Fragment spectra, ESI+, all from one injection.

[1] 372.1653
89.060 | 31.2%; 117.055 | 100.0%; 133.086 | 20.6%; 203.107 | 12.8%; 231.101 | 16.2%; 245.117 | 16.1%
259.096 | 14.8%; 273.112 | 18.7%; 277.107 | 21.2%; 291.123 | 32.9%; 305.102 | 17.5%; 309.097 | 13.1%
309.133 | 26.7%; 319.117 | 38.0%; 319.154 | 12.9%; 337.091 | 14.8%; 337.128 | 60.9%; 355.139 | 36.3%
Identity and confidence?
Losses from the precursor: NH3 to 355.139, H2O + NH3 to 337.128. C17H26NO8+; most likely C17H22O8 as [M+NH4]+. No structure assigned. Retention time: 4.1 min.

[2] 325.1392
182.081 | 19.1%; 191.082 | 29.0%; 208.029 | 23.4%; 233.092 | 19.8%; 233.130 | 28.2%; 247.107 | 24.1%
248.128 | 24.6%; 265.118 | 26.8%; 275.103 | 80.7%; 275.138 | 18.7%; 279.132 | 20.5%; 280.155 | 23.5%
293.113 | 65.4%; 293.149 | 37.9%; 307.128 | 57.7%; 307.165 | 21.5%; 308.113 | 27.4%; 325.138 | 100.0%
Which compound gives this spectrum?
Losses from the precursor: NH3 to 308.113, CH4O to 293.113, C2H4O2 to 265.118. C15H21N2O6+; most likely C15H20N2O6 as [M+H]+. No structure assigned. A better scan would help confirm this. Retention time: 3.6 min.

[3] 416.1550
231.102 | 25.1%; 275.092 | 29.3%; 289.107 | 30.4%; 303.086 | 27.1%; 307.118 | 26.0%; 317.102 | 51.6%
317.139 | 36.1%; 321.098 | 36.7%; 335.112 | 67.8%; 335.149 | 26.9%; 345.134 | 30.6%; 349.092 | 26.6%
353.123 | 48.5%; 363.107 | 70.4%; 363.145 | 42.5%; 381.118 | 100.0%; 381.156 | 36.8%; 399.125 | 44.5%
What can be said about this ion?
Losses from the precursor: H2O + NH3 to 381.118. C18H26NO10+; most likely C18H22O10 as [M+NH4]+. No structure assigned. Retention time: 3.5 min.

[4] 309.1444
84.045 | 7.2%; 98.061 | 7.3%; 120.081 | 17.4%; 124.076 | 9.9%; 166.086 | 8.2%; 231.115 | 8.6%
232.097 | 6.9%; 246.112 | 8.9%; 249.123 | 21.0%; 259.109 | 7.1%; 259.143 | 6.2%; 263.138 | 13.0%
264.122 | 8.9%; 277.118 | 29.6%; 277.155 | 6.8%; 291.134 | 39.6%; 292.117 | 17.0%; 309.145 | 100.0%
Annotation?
Losses from the precursor: H2O to 291.134, CH4O to 277.118, C2H4O2 to 249.123. Fragment formulas: 277.118 C14H17N2O4+, 249.123 C13H17N2O3+. Ion formula C15H21N2O5+; adduct and structure open. Retention time: 3.5 min.

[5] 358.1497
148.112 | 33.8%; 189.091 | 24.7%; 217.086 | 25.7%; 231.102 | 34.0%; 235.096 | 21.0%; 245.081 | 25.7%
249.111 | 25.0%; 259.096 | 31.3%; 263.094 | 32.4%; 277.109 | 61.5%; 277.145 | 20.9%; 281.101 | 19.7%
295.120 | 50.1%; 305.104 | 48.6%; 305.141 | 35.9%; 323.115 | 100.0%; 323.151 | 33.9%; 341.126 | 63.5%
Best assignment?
Losses from the precursor: H2O + NH3 to 323.115. Peaks explained: 245.081 C14H13O4+, 231.102 C14H15O3+, 217.086 C13H13O3+, 189.091 C12H13O2+. Ion formula C16H24NO8+; adduct and structure open. Retention time: 3.8 min.

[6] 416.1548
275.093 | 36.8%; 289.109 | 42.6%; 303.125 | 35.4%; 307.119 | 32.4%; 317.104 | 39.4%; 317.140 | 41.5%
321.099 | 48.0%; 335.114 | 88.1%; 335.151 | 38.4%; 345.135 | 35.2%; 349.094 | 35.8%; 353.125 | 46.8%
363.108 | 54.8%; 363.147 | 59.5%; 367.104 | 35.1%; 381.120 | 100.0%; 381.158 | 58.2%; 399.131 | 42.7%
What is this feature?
Losses from the precursor: H2O + NH3 to 381.120. Fragments: 381.120 C18H21O9+, 363.108 C18H19O8+, 353.125 C17H21O8+. C18H26NO10+; most likely C18H22O10 as [M+NH4]+. No structure assigned. Retention time: 3.9 min.

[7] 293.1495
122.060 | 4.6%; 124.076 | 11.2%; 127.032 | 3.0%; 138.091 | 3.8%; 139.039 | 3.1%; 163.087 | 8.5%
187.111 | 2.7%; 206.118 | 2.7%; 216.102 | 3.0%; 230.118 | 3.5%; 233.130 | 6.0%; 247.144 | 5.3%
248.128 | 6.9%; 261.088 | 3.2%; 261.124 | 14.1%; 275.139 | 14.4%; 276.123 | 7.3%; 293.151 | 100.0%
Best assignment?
Losses from the precursor: NH3 to 276.123, H2O to 275.139, CH4O to 261.124, CH3NO to 248.128. C15H21N2O4+; most likely C15H20N2O4 as [M+H]+. No structure assigned. Retention time: 3.9 min.
Structure candidates for C15H20N2O4 [M+H]+, most likely first: 0.06 Epiderstatin, CC1CC(C)C(O)=NC1=CC(=O)CC1CC(=O)N=C(O)C1 | 0.04 Bripiodionen, CC(C)C1OC(=C2C(=O)C(CC(N)=O)N=C2O)C=CC1C | 0.90 other

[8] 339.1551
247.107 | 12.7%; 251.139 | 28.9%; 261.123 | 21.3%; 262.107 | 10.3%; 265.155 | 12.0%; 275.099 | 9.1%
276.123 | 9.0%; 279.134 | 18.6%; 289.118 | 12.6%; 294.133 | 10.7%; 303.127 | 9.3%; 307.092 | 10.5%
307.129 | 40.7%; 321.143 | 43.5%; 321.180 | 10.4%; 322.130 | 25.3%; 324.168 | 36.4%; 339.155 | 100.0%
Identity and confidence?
Losses from the precursor: NH3 to 322.130, CH4O to 307.129, C2H4O2 to 279.134, C2H2O3 to 265.155. Ion formula C16H23N2O6+; adduct and structure open. A better scan would help confirm this. Retention time: 3.7 min.
Structure candidates for C16H22N2O6 [M+H]+, most likely first: 0.11 Pyriferine b, C=C1CCC(OC)C(=O)C1=C(O)C1(C)NC(=O)CCC(N)C(=O)O1 | 0.89 other

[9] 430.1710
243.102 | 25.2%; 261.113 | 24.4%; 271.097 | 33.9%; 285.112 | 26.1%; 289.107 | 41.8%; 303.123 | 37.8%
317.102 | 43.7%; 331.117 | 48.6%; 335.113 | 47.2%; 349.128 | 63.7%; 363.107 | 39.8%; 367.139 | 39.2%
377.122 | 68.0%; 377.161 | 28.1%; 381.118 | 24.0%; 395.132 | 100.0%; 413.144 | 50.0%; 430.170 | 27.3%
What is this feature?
Main product ions: 349.128 C18H21O7+, 335.113 C17H19O7+, 317.102 C17H17O6+. C19H28NO10+; most likely C19H24O10 as [M+NH4]+. No structure assigned. Retention time: 4.0 min.

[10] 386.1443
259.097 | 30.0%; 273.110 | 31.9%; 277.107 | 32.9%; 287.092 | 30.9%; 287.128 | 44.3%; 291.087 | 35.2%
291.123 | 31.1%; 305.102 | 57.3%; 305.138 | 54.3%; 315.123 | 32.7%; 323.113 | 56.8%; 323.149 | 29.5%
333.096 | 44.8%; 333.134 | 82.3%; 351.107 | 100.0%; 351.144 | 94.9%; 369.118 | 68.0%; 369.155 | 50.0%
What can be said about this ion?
Losses from the precursor: H2O + NH3 to 351.107. C17H24NO9+; most likely C17H20O9 as [M+NH4]+. No structure assigned. Retention time: 3.8 min.

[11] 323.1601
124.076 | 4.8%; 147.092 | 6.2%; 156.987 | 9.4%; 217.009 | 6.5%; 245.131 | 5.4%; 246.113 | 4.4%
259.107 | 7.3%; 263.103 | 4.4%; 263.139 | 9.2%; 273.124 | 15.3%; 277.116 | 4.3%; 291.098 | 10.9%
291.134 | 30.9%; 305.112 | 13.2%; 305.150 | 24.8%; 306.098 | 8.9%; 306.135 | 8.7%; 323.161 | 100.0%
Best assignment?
Losses from the precursor: NH3 to 306.135, H2O to 305.150, CH4O to 291.134, C2H4O2 to 263.139. Best ion formula, uncertain: C16H23N2O5+. Retention time: 3.7 min.

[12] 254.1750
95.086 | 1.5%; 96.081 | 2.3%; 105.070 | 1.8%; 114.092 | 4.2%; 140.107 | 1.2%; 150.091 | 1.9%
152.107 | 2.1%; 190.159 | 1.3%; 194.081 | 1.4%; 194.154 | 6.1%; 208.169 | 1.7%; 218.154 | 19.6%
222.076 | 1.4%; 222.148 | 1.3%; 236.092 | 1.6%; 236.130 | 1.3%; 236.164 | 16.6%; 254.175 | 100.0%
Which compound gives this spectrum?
Losses from the precursor: H2O to 236.164, 2 H2O to 218.154, C2H4O2 to 194.154. C14H24NO3+; most likely C14H23NO3 as [M+H]+. No structure assigned. Retention time: 3.6 min.

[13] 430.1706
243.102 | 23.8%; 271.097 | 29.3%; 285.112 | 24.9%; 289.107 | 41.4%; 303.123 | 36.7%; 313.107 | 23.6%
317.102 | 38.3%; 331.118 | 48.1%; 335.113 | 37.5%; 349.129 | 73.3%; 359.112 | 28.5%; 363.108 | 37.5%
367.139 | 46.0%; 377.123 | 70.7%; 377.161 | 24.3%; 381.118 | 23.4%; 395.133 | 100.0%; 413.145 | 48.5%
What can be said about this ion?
Losses from the precursor: NH3 to 413.145. Main product ions: 413.145 C19H25O10+, 367.139 C18H23O8+, 349.129 C18H21O7+, 331.118 C18H19O6+. C19H28NO10+; most likely C19H24O10 as [M+NH4]+. No structure assigned. Retention time: 3.9 min.

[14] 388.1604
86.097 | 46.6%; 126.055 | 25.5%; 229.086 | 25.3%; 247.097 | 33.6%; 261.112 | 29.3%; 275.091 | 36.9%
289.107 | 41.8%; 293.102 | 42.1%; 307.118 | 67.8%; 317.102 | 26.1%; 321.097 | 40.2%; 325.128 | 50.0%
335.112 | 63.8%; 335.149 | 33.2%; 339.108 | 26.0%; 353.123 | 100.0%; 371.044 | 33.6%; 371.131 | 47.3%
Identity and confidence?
By mass alone: 126.055 C6H8NO2+, 86.097 C5H12N+. Often a marker: 86.097 (leucine or isoleucine immonium); isomers are possible. Retention time: 4.0 min.

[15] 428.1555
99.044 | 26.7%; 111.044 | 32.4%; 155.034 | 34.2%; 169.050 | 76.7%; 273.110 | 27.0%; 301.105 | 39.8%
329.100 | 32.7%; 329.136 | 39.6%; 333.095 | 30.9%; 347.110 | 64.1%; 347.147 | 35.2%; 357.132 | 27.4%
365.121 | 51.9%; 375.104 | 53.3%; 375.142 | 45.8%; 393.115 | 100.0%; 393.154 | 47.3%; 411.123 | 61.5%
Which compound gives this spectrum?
Ion formula C19H26NO10+; adduct and structure open. A better scan would help confirm this. Retention time: 3.8 min.

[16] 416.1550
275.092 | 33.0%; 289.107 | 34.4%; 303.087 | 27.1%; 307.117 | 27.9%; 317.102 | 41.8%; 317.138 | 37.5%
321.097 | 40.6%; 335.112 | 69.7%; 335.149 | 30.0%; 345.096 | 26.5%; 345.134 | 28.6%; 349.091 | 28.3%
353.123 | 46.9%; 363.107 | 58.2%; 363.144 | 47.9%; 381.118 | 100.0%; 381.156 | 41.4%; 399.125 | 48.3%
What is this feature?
Main product ions: 353.123 C17H21O8+, 321.097 C16H17O7+, 303.087 C16H15O6+, 289.107 C16H17O5+, 275.092 C15H15O5+. C18H26NO10+; most likely C18H22O10 as [M+NH4]+. No structure assigned. Retention time: 3.7 min.

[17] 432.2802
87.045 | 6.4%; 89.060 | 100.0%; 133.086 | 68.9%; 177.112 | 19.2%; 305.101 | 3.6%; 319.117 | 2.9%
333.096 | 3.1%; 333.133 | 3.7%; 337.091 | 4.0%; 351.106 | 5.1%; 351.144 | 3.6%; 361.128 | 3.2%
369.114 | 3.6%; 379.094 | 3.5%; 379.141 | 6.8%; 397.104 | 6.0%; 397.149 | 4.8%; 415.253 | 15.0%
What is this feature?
Likely Nonaethylene glycol, OCCOCCOCCOCCOCCOCCOCCOCCOCCO (C18H38O10, [M+NH4]+). Likely class: Organooxygen compounds. Retention time: 3.7 min.
Structure candidates for C18H38O10 [M+NH4]+, most likely first: 0.84 Nonaethylene glycol, OCCOCCOCCOCCOCCOCCOCCOCCOCCO | 0.16 other

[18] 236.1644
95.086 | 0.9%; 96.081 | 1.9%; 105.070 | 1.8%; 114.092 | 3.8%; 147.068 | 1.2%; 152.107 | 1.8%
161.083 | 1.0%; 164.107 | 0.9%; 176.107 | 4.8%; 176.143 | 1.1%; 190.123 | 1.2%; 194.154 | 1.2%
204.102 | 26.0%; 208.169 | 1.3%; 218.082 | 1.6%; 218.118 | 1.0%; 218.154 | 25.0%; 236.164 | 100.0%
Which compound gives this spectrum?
Losses from the precursor: H2O to 218.154. Ion formula C14H22NO2+; adduct and structure open. Retention time: 4.0 min.

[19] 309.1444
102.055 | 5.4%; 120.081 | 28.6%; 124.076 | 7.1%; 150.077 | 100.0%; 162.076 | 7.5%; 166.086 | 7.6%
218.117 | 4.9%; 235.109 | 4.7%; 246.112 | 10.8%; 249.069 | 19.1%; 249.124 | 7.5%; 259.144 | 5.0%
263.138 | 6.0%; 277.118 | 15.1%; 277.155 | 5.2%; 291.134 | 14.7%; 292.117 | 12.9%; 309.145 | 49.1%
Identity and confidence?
Losses from the precursor: H2O to 291.134, CH4O to 277.118. Fragments: 277.118 C14H17N2O4+, 150.077 C5H12NO4+, 120.081 C8H10N+. Best ion formula, uncertain: C15H21N2O5+. Retention time: 3.7 min.
Structure candidates for C15H20N2O5 [M+H]+, most likely first: 0.10 NC(Cc1ccccc1)C(=O)NC(CCCC(=O)O)C(=O)O (in silico) | 0.90 other

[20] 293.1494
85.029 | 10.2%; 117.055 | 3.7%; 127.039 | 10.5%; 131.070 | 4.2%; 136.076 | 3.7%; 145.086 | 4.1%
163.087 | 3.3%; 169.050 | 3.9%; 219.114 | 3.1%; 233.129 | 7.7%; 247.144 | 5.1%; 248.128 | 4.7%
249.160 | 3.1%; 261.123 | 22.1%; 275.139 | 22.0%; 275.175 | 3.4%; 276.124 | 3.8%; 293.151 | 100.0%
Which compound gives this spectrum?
Losses from the precursor: H2O to 275.139, CH4O to 261.123, CH2O2 to 247.144, C2H4O2 to 233.129. Fragment formulas: 275.139 C15H19N2O3+, 127.039 C6H7O3+. C15H21N2O4+; most likely C15H20N2O4 as [M+H]+. No structure assigned. Retention time: 3.5 min.

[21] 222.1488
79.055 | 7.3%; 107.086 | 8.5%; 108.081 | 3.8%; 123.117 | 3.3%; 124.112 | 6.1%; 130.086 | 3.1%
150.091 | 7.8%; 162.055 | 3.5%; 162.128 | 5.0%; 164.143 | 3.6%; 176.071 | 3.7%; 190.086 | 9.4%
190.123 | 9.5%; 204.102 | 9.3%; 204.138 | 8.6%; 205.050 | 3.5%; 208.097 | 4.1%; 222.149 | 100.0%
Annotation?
Losses from the precursor: H2O to 204.138, CH4O to 190.123, C2H4O2 to 162.128. Best ion formula, uncertain: C13H20NO2+. Retention time: 3.7 min.

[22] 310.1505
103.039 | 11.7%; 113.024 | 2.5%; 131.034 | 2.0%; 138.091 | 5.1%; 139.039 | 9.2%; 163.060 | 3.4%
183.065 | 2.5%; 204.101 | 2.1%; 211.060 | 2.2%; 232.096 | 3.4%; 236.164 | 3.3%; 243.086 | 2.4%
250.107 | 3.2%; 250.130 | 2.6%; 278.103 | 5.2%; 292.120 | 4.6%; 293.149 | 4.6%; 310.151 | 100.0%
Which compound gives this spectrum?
Losses from the precursor: C2H4O2 to 250.130. Best ion formula, uncertain: C12H24NO8+. A better scan would help confirm this. Retention time: 4.0 min.

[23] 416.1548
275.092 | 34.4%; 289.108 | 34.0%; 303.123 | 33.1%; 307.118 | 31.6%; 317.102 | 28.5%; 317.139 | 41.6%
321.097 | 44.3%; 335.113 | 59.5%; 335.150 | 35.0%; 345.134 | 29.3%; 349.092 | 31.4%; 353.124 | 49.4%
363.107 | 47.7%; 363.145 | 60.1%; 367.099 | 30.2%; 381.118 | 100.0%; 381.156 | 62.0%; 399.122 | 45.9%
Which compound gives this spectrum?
Losses from the precursor: H2O + NH3 to 381.118. C18H26NO10+; most likely C18H22O10 as [M+NH4]+. No structure assigned. Retention time: 4.0 min.

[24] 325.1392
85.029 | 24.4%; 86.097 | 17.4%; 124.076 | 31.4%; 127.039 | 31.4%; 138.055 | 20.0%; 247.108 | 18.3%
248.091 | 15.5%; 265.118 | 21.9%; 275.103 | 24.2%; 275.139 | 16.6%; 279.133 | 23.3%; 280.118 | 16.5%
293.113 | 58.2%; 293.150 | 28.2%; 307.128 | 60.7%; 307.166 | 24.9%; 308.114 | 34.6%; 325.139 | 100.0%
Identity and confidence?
Losses from the precursor: NH3 to 308.114, H2O to 307.128, CH4O to 293.113, C2H4O2 to 265.118. Ion formula C15H21N2O6+; adduct and structure open. Retention time: 3.5 min.

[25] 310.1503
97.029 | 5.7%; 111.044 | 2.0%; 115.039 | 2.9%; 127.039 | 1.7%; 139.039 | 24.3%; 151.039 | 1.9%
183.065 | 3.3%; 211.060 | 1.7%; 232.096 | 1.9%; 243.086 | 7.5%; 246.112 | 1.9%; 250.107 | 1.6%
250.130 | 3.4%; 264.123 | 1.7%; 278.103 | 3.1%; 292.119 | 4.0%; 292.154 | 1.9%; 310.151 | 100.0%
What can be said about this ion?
Losses from the precursor: C2H4O2 to 250.130. C12H24NO8+; most likely C12H20O8 as [M+NH4]+. No structure assigned. A better scan would help confirm this. Retention time: 3.9 min.

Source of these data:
Source given for the study: environmental samples
Mass spectrometer: Q Exactive
This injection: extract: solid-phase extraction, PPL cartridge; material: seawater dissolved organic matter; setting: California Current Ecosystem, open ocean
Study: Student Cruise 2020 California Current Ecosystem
Tags: DOM, Ocean, CCE
